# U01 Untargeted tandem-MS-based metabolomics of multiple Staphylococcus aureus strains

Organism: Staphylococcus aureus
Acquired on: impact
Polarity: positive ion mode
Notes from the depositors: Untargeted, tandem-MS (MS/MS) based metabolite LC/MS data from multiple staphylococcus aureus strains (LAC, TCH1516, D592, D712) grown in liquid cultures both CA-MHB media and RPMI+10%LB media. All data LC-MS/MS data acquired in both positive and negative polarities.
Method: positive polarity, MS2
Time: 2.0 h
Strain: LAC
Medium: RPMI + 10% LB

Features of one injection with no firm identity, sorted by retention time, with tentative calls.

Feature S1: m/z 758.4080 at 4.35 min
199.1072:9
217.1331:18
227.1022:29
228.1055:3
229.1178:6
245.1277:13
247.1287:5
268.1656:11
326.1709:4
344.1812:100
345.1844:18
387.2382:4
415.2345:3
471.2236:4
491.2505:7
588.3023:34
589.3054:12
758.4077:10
C37H56N7O10+; most likely C37H55N7O10 as [M+H]+. No structure assigned. Class: Carboxylic acids and derivatives.
Candidates for C37H55N7O10 [M+H]+, with the chance of each: CC(NC(=O)C(N)C(C)C)C(=O)N1CCCC1C(=O)NC(Cc1ccccc1)C(=O)N1CCCC1C(=O)NC(CCC(=O)O)C(=O)NC(C(=O)O)C(C)C (in silico), p=0.22; none of these, p=0.78

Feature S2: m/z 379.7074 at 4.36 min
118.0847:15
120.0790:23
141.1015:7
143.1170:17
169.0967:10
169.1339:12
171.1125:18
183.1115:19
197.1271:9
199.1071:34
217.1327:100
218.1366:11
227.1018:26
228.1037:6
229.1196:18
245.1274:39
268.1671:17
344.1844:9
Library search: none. No confident formula. Small ions: 118.0847 C5H12NO2+.

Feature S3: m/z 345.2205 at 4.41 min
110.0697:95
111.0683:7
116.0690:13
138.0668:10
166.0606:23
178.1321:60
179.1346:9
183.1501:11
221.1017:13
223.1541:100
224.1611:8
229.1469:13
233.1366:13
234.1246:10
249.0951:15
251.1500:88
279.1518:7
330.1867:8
Reads as magnesium adduct ion (MgC13H34N2O5Na+).

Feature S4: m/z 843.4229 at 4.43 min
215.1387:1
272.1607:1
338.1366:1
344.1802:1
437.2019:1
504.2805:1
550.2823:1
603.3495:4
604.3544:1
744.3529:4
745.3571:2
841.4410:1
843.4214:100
C38H60N8NaO12+; most likely C38H60N8O12 as [M+Na]+. No structure assigned. This ion alone may not settle the call.

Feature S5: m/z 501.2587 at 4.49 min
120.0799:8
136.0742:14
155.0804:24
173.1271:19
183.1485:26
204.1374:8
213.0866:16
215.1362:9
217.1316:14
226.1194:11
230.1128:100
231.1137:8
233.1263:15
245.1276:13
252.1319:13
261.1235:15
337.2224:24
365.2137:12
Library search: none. Tentative formulas, best first: C27H37N2O7+ (score 0.10, explains 100%). Small ions: 120.0799 C8H10N+.

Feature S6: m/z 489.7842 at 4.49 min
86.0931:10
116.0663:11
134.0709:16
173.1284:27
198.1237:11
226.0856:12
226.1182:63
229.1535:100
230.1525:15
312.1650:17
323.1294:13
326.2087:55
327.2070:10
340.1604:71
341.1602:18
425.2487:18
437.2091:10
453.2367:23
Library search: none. No confident formula.

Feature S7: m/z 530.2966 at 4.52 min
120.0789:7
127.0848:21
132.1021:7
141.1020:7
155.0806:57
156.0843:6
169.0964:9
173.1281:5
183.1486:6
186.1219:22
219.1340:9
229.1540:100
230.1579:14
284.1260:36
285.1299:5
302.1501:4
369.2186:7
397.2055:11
[M+H]+ of C27H39N5O6; a weak lead is CCC(C)C(NC(=O)C1CCCN1C(=O)C(Cc1ccccc1)NC(=O)C1CCCN1C(=O)CN)C(=O)O or something close to it. Class: Polypeptides.
Candidates for C27H39N5O6 [M+H]+, with the chance of each: CCC(C)C(NC(=O)C1CCCN1C(=O)C(Cc1ccccc1)NC(=O)C1CCCN1C(=O)CN)C(=O)O, p=0.29; CC(C)CC(NC(=O)C1CCCN1C(=O)C(Cc1ccccc1)NC(=O)C1CCCN1C(=O)CN)C(=O)O, p=0.17; none of these, p=0.54

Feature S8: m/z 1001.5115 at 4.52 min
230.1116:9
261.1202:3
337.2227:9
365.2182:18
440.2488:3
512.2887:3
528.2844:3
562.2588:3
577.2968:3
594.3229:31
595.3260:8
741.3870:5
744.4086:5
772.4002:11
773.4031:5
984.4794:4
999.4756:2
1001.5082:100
[M+H]+ of C50H68N10O12; a weak lead is CCC(C)C(NC(=O)C1CCCN1C(=O)CNC(=O)C1CCCN1C(=O)C(Cc1ccccc1)NC(=O)C1CCCN1C(=O)C(N)Cc1ccc(O)cc1)C(=O)N1CCCC1C(=O)NC(CC(N)=O)C(=O)O or something close to it. Class: Carboxylic acids and derivatives.
Candidates for C50H68N10O12 [M+H]+, with the chance of each: CCC(C)C(NC(=O)C1CCCN1C(=O)CNC(=O)C1CCCN1C(=O)C(Cc1ccccc1)NC(=O)C1CCCN1C(=O)C(N)Cc1ccc(O)cc1)C(=O)N1CCCC1C(=O)NC(CC(N)=O)C(=O)O, p=0.26; none of these, p=0.74

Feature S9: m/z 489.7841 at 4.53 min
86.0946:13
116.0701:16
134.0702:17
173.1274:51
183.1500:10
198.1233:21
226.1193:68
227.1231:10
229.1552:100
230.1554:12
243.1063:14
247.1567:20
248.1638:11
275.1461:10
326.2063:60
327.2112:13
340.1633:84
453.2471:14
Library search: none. No confident formula. Small ions: 116.0701 C5H10NO2+, 86.0946 C5H12N+.

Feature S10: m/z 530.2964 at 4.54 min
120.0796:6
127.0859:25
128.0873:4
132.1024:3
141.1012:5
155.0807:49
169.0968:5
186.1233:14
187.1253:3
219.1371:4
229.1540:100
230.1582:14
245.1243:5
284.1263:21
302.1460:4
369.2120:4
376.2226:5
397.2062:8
[M+H]+ of C27H39N5O6; a weak lead is CCC(C)C(NC(=O)C1CCCN1C(=O)C(Cc1ccccc1)NC(=O)C1CCCN1C(=O)CN)C(=O)O or something close to it. Class: Polypeptides.
Candidates for C27H39N5O6 [M+H]+, with the chance of each: CCC(C)C(NC(=O)C1CCCN1C(=O)C(Cc1ccccc1)NC(=O)C1CCCN1C(=O)CN)C(=O)O, p=0.29; CC(C)CC(NC(=O)C1CCCN1C(=O)C(Cc1ccccc1)NC(=O)C1CCCN1C(=O)CN)C(=O)O, p=0.17; none of these, p=0.54

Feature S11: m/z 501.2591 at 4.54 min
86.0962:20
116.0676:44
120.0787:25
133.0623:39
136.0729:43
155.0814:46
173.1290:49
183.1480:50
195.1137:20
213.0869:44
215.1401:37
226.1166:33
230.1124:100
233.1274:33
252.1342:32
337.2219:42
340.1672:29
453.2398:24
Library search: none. No confident formula. Small ions: 86.0962 C5H12N+. Commonly read as 86.0962 (leucine or isoleucine immonium), though other structures fit.

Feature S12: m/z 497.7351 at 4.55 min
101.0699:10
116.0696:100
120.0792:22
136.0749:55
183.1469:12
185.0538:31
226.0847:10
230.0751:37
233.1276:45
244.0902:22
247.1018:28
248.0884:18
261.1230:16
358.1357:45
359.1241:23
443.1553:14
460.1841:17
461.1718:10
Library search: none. No confident formula. Small ions: 116.0696 C5H10NO2+, 101.0699 C4H9N2O+.

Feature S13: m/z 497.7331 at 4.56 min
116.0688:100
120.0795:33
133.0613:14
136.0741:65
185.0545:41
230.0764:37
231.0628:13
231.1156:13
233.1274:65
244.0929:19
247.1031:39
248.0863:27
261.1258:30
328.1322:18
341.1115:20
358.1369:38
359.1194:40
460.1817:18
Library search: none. No confident formula. Small ions: 120.0795 C8H10N+, 116.0688 C5H10NO2+. Commonly read as 120.0795 (phenylalanine immonium), though other structures fit.

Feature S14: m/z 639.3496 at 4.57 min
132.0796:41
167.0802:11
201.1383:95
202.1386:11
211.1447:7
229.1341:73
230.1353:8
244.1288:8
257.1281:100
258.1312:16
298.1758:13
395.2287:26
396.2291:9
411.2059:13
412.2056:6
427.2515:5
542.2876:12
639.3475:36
C33H47N6O7+; most likely C33H46N6O7 as [M+H]+. No structure assigned.

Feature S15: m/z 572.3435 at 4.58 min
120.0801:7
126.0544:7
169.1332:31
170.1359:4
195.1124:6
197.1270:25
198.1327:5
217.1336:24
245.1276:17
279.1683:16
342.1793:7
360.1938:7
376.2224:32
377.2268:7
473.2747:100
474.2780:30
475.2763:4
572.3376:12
[M+H]+ of C30H45N5O6; a weak lead is CC(C)CC(NC(=O)C(Cc1ccccc1)NC(=O)C1CCCN1C(=O)C1CCCN1C(=O)C(N)C(C)C)C(=O)O or something close to it. Class: Polypeptides.
Candidates for C30H45N5O6 [M+H]+, with the chance of each: CC(C)CC(NC(=O)C(Cc1ccccc1)NC(=O)C1CCCN1C(=O)C1CCCN1C(=O)C(N)C(C)C)C(=O)O, p=0.55; CCC(C)C(NC(=O)C(Cc1ccccc1)NC(=O)C1CCCN1C(=O)C1CCCN1C(=O)C(N)C(C)C)C(=O)O (in silico), p=0.05; none of these, p=0.40

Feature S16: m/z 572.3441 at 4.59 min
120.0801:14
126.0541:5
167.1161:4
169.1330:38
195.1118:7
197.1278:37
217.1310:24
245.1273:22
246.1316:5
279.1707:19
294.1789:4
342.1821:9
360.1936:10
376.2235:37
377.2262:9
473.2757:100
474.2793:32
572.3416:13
[M+H]+ of C30H45N5O6; a weak lead is CC(C)CC(NC(=O)C(Cc1ccccc1)NC(=O)C1CCCN1C(=O)C1CCCN1C(=O)C(N)C(C)C)C(=O)O or something close to it. Class: Polypeptides.
Candidates for C30H45N5O6 [M+H]+, with the chance of each: CC(C)CC(NC(=O)C(Cc1ccccc1)NC(=O)C1CCCN1C(=O)C1CCCN1C(=O)C(N)C(C)C)C(=O)O, p=0.30; CCC(C)C(NC(=O)C(Cc1ccccc1)NC(=O)C1CCCN1C(=O)C1CCCN1C(=O)C(N)C(C)C)C(=O)O (in silico), p=0.03; none of these, p=0.67

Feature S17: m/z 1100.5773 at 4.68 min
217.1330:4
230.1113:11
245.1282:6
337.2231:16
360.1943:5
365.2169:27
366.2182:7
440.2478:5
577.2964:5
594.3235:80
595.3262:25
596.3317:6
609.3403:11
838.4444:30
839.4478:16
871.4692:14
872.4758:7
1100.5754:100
The ion is C55H78N11O13+. Class: Carboxylic acids and derivatives.

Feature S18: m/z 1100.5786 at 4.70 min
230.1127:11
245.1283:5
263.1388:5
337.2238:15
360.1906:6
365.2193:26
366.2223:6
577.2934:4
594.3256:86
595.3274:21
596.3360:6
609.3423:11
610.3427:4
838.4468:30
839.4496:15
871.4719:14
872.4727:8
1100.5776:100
The ion is C55H78N11O13+. Class: Carboxylic acids and derivatives.

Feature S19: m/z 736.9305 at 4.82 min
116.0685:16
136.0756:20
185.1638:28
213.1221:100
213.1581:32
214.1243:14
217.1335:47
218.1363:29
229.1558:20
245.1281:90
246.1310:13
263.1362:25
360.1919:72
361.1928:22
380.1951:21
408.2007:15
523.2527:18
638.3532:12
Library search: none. No confident formula. Small ions: 136.0756 C8H10NO+, 116.0685 C5H10NO2+. Commonly read as 136.0756 (tyrosine immonium), though other structures fit.

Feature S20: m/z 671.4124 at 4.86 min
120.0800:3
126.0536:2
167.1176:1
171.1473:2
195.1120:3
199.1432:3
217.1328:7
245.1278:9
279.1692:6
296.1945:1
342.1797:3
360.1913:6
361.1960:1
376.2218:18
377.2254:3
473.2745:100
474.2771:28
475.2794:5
[M+H]+ of C35H54N6O7; a weak lead is CC(C)CC(NC(=O)C(Cc1ccccc1)NC(=O)C1CCCN1C(=O)C1CCCN1C(=O)C(NC(=O)C(N)C(C)C)C(C)C)C(=O)O or something close to it. Class: Polypeptides.
Candidates for C35H54N6O7 [M+H]+, with the chance of each: CC(C)CC(NC(=O)C(Cc1ccccc1)NC(=O)C1CCCN1C(=O)C1CCCN1C(=O)C(NC(=O)C(N)C(C)C)C(C)C)C(=O)O, p=0.58; CCC(C)C(NC(=O)C(Cc1ccccc1)NC(=O)C1CCCN1C(=O)C1CCCN1C(=O)C(NC(=O)C(N)C(C)C)C(C)C)C(=O)O (in silico), p=0.05; none of these, p=0.37

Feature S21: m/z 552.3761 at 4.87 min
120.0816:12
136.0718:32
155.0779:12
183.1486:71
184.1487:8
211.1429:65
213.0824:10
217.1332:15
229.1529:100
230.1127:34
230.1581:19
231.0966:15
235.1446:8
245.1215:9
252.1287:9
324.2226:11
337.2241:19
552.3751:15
C28H50N5O6+; most likely C28H49N5O6 as [M+H]+. No structure assigned.
Candidates for C28H49N5O6 [M+H]+, with the chance of each: CC(C)CC(N)C(=O)N1CCCC1C(=O)NC(CC(C)C)C(=O)N1CCCC1C(=O)NC(CC(C)C)C(=O)O, p=0.11; CCC(C)C(N)C(=O)N1CCCC1C(=O)NC(C(=O)N1CCCC1C(=O)NC(C(=O)O)C(C)CC)C(C)CC (in silico), p=0.04; none of these, p=0.85

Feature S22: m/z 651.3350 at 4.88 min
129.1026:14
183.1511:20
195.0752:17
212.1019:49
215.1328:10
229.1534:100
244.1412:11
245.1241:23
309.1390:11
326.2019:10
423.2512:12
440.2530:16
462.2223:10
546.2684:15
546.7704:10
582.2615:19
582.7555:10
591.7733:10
C30H47N6O10+; most likely C30H46N6O10 as [M+H]+. No structure assigned. A better scan would help confirm this.

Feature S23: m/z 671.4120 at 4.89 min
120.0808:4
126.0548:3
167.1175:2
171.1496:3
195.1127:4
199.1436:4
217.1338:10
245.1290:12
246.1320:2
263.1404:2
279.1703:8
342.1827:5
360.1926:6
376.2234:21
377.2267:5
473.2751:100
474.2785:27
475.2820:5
[M+H]+ of C35H54N6O7; a weak lead is CC(C)CC(NC(=O)C(Cc1ccccc1)NC(=O)C1CCCN1C(=O)C1CCCN1C(=O)C(NC(=O)C(N)C(C)C)C(C)C)C(=O)O or something close to it. Class: Polypeptides.
Candidates for C35H54N6O7 [M+H]+, with the chance of each: CC(C)CC(NC(=O)C(Cc1ccccc1)NC(=O)C1CCCN1C(=O)C1CCCN1C(=O)C(NC(=O)C(N)C(C)C)C(C)C)C(=O)O, p=0.58; CCC(C)C(NC(=O)C(Cc1ccccc1)NC(=O)C1CCCN1C(=O)C1CCCN1C(=O)C(NC(=O)C(N)C(C)C)C(C)C)C(=O)O (in silico), p=0.05; none of these, p=0.37

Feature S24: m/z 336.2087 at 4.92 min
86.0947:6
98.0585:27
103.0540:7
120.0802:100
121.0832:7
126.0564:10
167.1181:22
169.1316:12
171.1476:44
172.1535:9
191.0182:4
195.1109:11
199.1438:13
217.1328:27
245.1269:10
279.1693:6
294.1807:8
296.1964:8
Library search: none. Tentative formulas, best first: C21H26N3O+ (score 0.10, explains 62%). Small ions: 120.0802 C8H10N+, 103.0540 C8H7+, 86.0947 C5H12N+. Commonly read as 120.0802 (phenylalanine immonium), though other structures fit.

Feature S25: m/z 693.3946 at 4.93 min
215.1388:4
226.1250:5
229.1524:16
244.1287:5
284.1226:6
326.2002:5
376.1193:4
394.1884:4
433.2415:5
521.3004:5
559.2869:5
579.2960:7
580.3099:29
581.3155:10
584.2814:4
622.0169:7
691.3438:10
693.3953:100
[M+Na]+ of C35H54N6O7; a weak lead is CC(C)CC(NC(=O)C(Cc1ccccc1)NC(=O)C1CCCN1C(=O)C1CCCN1C(=O)C(NC(=O)C(N)C(C)C)C(C)C)C(=O)O or something close to it. Class: Polypeptides. This ion alone may not settle the call.
